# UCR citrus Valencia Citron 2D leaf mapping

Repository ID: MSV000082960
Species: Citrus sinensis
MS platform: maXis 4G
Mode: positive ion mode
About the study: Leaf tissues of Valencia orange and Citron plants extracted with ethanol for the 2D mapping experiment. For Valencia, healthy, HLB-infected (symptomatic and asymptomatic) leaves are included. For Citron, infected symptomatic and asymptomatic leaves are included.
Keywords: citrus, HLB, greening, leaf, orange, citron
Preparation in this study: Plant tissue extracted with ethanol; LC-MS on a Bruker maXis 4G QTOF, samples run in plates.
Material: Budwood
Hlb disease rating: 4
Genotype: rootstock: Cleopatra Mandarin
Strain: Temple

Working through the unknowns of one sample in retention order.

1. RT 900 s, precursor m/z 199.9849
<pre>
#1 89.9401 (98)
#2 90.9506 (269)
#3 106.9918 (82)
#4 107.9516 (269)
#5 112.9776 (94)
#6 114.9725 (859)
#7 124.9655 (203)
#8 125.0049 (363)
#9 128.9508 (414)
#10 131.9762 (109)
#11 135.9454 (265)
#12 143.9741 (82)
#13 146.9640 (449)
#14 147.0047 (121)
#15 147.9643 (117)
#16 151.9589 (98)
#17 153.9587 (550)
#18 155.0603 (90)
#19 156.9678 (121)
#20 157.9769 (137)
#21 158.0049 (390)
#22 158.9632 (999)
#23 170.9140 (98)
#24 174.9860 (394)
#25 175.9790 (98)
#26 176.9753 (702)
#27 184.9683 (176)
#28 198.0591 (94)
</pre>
Reads as inorganic or metal-containing ion. Estimated probability 0.80.

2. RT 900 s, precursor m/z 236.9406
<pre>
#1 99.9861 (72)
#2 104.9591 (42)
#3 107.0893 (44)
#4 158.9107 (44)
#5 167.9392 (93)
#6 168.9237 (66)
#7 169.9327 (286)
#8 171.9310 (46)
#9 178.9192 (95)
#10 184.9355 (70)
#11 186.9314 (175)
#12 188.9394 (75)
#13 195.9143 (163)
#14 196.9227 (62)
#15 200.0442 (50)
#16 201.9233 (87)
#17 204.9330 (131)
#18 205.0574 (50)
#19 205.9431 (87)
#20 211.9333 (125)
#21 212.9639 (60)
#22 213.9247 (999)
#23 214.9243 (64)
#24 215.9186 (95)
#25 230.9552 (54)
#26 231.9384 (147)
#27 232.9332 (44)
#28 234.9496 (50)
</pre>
Reads as inorganic or metal-containing ion. Estimated probability 0.65.

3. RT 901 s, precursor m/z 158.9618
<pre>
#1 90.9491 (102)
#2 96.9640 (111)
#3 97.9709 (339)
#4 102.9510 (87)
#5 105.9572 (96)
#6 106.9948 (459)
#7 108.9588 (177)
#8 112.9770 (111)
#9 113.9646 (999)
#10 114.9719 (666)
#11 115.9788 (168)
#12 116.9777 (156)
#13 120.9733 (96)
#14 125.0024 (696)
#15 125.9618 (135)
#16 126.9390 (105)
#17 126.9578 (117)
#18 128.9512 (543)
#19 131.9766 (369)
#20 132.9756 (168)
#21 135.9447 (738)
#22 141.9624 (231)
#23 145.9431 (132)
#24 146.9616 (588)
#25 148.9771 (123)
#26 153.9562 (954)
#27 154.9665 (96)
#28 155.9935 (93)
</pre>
Reads as inorganic or metal-containing ion. This scan alone may not settle the call. Estimated probability 0.78.
